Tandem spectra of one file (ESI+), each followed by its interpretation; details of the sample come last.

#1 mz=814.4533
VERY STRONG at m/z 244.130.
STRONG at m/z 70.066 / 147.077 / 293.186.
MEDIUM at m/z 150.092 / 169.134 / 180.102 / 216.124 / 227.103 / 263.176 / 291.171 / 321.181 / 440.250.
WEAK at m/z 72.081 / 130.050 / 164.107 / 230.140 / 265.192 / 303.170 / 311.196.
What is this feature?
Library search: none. No formula scored well. Low-mass fragments fit 169.134 C9H17N2O+, 150.092 C9H12NO+, 147.077 C5H11N2O3+, 70.066 C4H8N+. Often a marker: 70.066 (proline immonium); isomers are possible. Observed at 4.0 min.

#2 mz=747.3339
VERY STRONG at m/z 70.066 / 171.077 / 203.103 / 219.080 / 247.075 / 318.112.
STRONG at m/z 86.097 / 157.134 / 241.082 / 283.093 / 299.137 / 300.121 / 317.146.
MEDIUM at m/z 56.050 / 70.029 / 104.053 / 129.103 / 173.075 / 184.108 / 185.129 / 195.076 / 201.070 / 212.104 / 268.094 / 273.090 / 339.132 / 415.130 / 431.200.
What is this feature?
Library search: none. No formula scored well. Low-mass fragments fit 171.077 C7H11N2O3+, 157.134 C8H17N2O+, 86.097 C5H12N+, 70.066 C4H8N+. Often a marker: 86.097 (leucine or isoleucine immonium), 70.066 (proline immonium); isomers are possible. Observed at 3.9 min.

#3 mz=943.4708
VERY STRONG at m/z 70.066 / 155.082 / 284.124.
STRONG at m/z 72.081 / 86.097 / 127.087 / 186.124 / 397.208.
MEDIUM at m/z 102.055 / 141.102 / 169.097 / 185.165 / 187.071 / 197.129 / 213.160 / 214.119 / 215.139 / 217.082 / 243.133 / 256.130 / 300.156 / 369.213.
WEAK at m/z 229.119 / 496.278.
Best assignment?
Ion C40H67N10O16+, likely [M+H]+ of C40H66N10O16; structure open. Confidence 0.74. Observed at 4.1 min.
Annotated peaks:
  70.066: C4H8N+
  72.081: C4H10N+
  86.097: C5H12N+
  102.055: C4H8NO2+
  127.087: C6H11N2O+
  141.102: C7H13N2O+
  155.082: C7H11N2O2+
  169.097: C8H13N2O2+
  185.165: C10H21N2O+
  186.124: C8H16N3O2+
  187.071: C7H11N2O4+
  197.129: C10H17N2O2+
  213.160: C11H21N2O2+
  214.119: C9H16N3O3+
  215.139: C10H19N2O3+
  217.082: C8H13N2O5+
  243.133: C11H19N2O4+
  256.130: C11H18N3O4+
  284.124: C12H18N3O5+

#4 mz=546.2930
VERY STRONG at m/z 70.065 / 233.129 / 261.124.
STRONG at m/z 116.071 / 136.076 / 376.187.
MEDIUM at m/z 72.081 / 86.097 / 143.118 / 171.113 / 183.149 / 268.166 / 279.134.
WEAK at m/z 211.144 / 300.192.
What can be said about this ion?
[M+H]+ of C27H39N5O7; a weak lead is CC(N)C(=O)NC(C(=O)N1CCCC1C(=O)NC(Cc1ccc(O)cc1)C(=O)N1CCCC1C(=O)O)C(C)C or something close to it. Likely class: Polypeptides. Confidence 0.58. Observed at 3.9 min.
Annotated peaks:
  70.065: C4H8N+
  72.081: C4H10N+
  86.097: C5H12N+
  116.071: C5H10NO2+
  136.076: C8H10NO+
  143.118: C7H15N2O+
  171.113: C8H15N2O2+
  183.149: C10H19N2O+
  233.129: C13H17N2O2+
  261.124: C14H17N2O3+
  268.166: C13H22N3O3+
  279.134: C14H19N2O4+
  376.187: C19H26N3O5+
Candidates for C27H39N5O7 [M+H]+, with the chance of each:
  CC(N)C(=O)NC(C(=O)N1CCCC1C(=O)NC(Cc1ccc(O)cc1)C(=O)N1CCCC1C(=O)O)C(C)C: 0.58
  other: 0.42

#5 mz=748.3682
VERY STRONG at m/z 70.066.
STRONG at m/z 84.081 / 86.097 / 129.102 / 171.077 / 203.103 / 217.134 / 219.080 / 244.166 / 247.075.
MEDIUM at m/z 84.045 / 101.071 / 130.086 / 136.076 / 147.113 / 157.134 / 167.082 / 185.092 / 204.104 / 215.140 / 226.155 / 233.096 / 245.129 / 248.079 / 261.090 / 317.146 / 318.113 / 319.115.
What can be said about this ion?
[M+H]+ of C35H53N7O9S; a weak lead is CSCCC(NC(=O)C(N)CCC(=O)O)C(=O)N1CCCC1C(=O)NC(Cc1ccccc1)C(=O)N1CCCC1C(=O)NC(CCCCN)C(=O)O or something close to it. A better scan would help confirm this. Confidence 0.69. Observed at 3.9 min.
Annotated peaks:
  70.066: C4H8N+
  84.045: C4H6NO+
  84.081: C5H10N+
  86.097: C5H12N+
  101.071: C4H9N2O+
  129.102: C6H13N2O+
  130.086: C6H12NO2+
  136.076: C8H10NO+
  147.113: C6H15N2O2+
  157.134: C8H17N2O+
  167.082: C8H11N2O2+
  171.077: C7H11N2O3+
  185.092: C8H13N2O3+
  203.103: C8H15N2O4+
  215.140: C10H19N2O3+
  217.134: C13H17N2O+
  226.155: C11H20N3O2+
  244.166: C11H22N3O3+
  245.129: C14H17N2O2+
  261.090: C10H17N2O4S+
  317.146: C12H21N4O6+
Candidates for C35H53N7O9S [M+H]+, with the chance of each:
  CSCCC(NC(=O)C(N)CCC(=O)O)C(=O)N1CCCC1C(=O)NC(Cc1ccccc1)C(=O)N1CCCC1C(=O)NC(CCCCN)C(=O)O: 0.69
  other: 0.31

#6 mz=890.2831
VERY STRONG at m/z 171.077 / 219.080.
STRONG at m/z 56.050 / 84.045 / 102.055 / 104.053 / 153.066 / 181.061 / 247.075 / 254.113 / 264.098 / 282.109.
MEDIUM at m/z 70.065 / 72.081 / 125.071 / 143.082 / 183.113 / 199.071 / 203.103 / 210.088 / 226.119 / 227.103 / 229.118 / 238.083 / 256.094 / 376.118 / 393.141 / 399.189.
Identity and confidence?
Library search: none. No formula scored well. Low-mass fragments fit 171.077 C7H11N2O3+, 153.066 C7H9N2O2+, 143.082 C6H11N2O2+, 125.071 C6H9N2O+, 102.055 C4H8NO2+, 84.045 C4H6NO+, 70.065 C4H8N+, 56.050 C3H6N+. Often a marker: 84.045 (glutamate or glutamine fragment); isomers are possible. Observed at 4.0 min.

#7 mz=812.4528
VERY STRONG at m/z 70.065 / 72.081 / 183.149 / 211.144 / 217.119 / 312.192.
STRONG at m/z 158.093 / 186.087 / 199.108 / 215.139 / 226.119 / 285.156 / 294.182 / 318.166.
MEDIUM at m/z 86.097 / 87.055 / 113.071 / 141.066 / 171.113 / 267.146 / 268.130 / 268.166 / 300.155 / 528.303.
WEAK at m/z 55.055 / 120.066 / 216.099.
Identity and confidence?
Ion formula probably C36H62N9O12+. Confidence 0.74. Observed at 3.9 min.
Annotated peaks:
  70.065: C4H8N+
  72.081: C4H10N+
  86.097: C5H12N+
  87.055: C3H7N2O+
  113.071: C5H9N2O+
  141.066: C6H9N2O2+
  158.093: C6H12N3O2+
  171.113: C8H15N2O2+
  183.149: C10H19N2O+
  186.087: C7H12N3O3+
  199.108: C9H15N2O3+
  211.144: C11H19N2O2+
  215.139: C10H19N2O3+
  217.119: C9H17N2O4+
  226.119: C10H16N3O3+
  267.146: C12H19N4O3+
  268.130: C12H18N3O4+
  268.166: C13H22N3O3+
  285.156: C12H21N4O4+
  294.182: C15H24N3O3+
  300.155: C13H22N3O5+
  312.192: C15H26N3O4+
  318.166: C13H24N3O6+

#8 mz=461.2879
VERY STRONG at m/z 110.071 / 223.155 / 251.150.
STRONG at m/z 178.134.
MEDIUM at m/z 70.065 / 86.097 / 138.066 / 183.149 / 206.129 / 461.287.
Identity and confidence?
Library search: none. Formula candidates: C23H37N6O4+ (score 0.35, explains 100%). Low-mass fragments fit 138.066 C6H8N3O+, 110.071 C5H8N3+, 86.097 C5H12N+, 70.065 C4H8N+. Often a marker: 110.071 (histidine immonium); isomers are possible. Observed at 4.1 min.

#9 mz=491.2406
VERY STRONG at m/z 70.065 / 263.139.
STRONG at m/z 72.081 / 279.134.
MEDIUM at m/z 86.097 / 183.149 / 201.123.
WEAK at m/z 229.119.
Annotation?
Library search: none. No formula scored well. Low-mass fragments fit 86.097 C5H12N+, 72.081 C4H10N+, 70.065 C4H8N+. Often a marker: 70.065 (proline immonium); isomers are possible. Observed at 4.0 min.

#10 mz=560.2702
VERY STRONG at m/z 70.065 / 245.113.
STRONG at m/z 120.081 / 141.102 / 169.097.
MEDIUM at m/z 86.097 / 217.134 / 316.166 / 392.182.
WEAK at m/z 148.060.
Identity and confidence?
Likely CC(N)C(=O)N1CCCC1C(=O)NC(Cc1ccccc1)C(=O)N1CCCC1C(=O)NC(CCC(=O)O)C(=O)O or a close isomer (C27H37N5O8, [M+H]+). Likely class: Polypeptides. Confidence 0.77. Observed at 3.9 min.
Annotated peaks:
  70.065: C4H8N+
  86.097: C5H12N+
  120.081: C8H10N+
  141.102: C7H13N2O+
  169.097: C8H13N2O2+
  217.134: C13H17N2O+
  245.113: C10H17N2O5+
  316.166: C17H22N3O3+
  392.182: C19H26N3O6+
Candidates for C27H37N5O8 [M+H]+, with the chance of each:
  CC(N)C(=O)N1CCCC1C(=O)NC(Cc1ccccc1)C(=O)N1CCCC1C(=O)NC(CCC(=O)O)C(=O)O: 0.77
  other: 0.23

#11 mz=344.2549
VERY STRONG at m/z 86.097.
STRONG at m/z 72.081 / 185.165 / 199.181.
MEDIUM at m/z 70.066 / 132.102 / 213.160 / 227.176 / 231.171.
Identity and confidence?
[M+H]+ of C17H33N3O4; a weak lead is Val-Leu-Ile, CCC(C)C(NC(=O)C(CC(C)C)NC(=O)C(N)C(C)C)C(=O)O or something close to it. Likely class: Polypeptides. Confidence 0.51. Observed at 3.9 min.
Annotated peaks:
  70.066: C4H8N+
  72.081: C4H10N+
  86.097: C5H12N+
  132.102: C6H14NO2+
  185.165: C10H21N2O+
  199.181: C11H23N2O+
  213.160: C11H21N2O2+
  227.176: C12H23N2O2+
  231.171: C11H23N2O3+

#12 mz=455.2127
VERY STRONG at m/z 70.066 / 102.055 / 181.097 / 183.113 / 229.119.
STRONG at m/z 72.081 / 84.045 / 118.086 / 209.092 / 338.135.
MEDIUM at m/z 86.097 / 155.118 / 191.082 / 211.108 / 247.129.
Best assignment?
Ion C20H31N4O8+, likely [M+H]+ of C20H30N4O8; structure open. Likely class: Polypeptides. Confidence 0.87. Observed at 4.0 min.
Annotated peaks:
  70.066: C4H8N+
  72.081: C4H10N+
  84.045: C4H6NO+
  86.097: C5H12N+
  102.055: C4H8NO2+
  118.086: C5H12NO2+
  155.118: C8H15N2O+
  181.097: C9H13N2O2+
  183.113: C9H15N2O2+
  191.082: C10H11N2O2+
  209.092: C10H13N2O3+
  211.108: C10H15N2O3+
  229.119: C10H17N2O4+
  247.129: C10H19N2O5+
  338.135: C15H20N3O6+
Candidates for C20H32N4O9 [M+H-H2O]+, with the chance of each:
  CC(C)C(NC(=O)C(CCC(=O)O)NC(=O)C1CCCN1C(=O)C(N)CCC(=O)O)C(=O)O (in silico): 0.10
  other: 0.90

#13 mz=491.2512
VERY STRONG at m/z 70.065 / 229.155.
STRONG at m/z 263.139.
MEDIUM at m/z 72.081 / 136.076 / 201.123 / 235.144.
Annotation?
[M+H]+ of C24H34N4O7; a weak lead is CCC(C)C(NC(=O)C(N)CC(=O)O)C(=O)N1CCCC1C(=O)NC(Cc1ccccc1)C(=O)O or something close to it. Confidence 0.52. Observed at 4.1 min.
Annotated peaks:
  70.065: C4H8N+
  72.081: C4H10N+
  136.076: C8H10NO+
  201.123: C9H17N2O3+
  229.155: C11H21N2O3+
  235.144: C13H19N2O2+
  263.139: C14H19N2O3+
Candidates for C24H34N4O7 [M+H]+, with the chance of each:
  CC(C)C(NC(=O)C(N)CCC(=O)O)C(=O)N1CCCC1C(=O)NC(Cc1ccccc1)C(=O)O (in silico): 0.10
  CCC(C)C(NC(=O)C(N)CC(=O)O)C(=O)N1CCCC1C(=O)NC(Cc1ccccc1)C(=O)O: 0.05
  CC(C)C(N)C(=O)NC(CCC(=O)O)C(=O)N1CCCC1C(=O)NC(Cc1ccccc1)C(=O)O (in silico): 0.04
  other: 0.81

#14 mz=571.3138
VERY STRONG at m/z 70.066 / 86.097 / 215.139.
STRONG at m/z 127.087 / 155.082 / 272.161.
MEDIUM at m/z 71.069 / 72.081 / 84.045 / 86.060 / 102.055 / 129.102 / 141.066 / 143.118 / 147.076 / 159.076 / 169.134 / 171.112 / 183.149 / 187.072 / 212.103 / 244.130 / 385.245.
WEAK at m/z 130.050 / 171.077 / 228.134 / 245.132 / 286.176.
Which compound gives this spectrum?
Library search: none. Formula candidates: C30H43N4O7+ (score 0.17, explains 97%). Low-mass fragments fit 169.134 C9H17N2O+, 159.076 C6H11N2O3+, 155.082 C7H11N2O2+, 143.118 C7H15N2O+, 129.102 C6H13N2O+, 127.087 C6H11N2O+, 102.055 C4H8NO2+, 86.097 C5H12N+, 72.081 C4H10N+, 70.066 C4H8N+. Often a marker: 86.097 (leucine or isoleucine immonium), 70.066 (proline immonium); isomers are possible. Observed at 4.1 min.

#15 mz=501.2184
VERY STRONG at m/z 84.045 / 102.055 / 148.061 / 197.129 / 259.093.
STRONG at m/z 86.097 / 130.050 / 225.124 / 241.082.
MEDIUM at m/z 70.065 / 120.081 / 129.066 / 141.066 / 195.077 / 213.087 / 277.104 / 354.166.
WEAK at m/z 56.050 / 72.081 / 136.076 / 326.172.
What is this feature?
Ion C21H33N4O10+, likely [M+H]+ of C21H32N4O10; structure open. Confidence 0.88. Observed at 3.9 min.
Annotated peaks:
  70.065: C4H8N+
  84.045: C4H6NO+
  86.097: C5H12N+
  102.055: C4H8NO2+
  120.081: C8H10N+
  129.066: C5H9N2O2+
  130.050: C5H8NO3+
  141.066: C6H9N2O2+
  148.061: C5H10NO4+
  195.077: C9H11N2O3+
  197.129: C10H17N2O2+
  213.087: C9H13N2O4+
  225.124: C11H17N2O3+
  241.082: C10H13N2O5+
  259.093: C10H15N2O6+
  277.104: C10H17N2O7+
  354.166: C16H24N3O6+
Candidates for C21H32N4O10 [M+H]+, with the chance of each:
  CC(C)CC(NC(=O)C1CCC(=O)N1)C(=O)NC(CCC(=O)O)C(=O)NC(CCC(=O)O)C(=O)O (in silico): 0.13
  CCC(C)C(NC(=O)C1CCC(=O)N1)C(=O)NC(CCC(=O)O)C(=O)NC(CCC(=O)O)C(=O)O (in silico): 0.05
  other: 0.82

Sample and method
Mass spectrometer: Q Exactive
Preparation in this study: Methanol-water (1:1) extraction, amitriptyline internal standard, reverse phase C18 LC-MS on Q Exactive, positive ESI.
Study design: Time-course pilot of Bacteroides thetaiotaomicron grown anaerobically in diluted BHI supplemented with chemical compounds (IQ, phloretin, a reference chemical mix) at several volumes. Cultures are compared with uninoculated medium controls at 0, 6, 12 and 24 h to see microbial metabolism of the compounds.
Run details: treatment: none (BHI only); medium: diluted BHI; setting: anaerobic; time: 0 h; run type: medium control; method: C18 reverse phase, positive ESI, Q Exactive; extract: methanol-water (1:1)
Title: Bacteroides thetaiotaomicron
